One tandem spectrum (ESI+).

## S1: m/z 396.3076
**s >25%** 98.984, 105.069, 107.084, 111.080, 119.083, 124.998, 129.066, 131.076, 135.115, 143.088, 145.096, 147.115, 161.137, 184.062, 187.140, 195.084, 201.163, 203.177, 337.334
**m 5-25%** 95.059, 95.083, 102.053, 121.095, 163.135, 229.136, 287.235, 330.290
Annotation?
Ion formula probably C23H42NO4+. Much of the strong signal is not assigned to this ion. Retention time: 6.9 min.

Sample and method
Source given for the study: animalia
MS platform: maXis
Preparation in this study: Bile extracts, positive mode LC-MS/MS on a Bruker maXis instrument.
Material: bile
Method: positive mode LC-MS/MS, maXis
Dataset: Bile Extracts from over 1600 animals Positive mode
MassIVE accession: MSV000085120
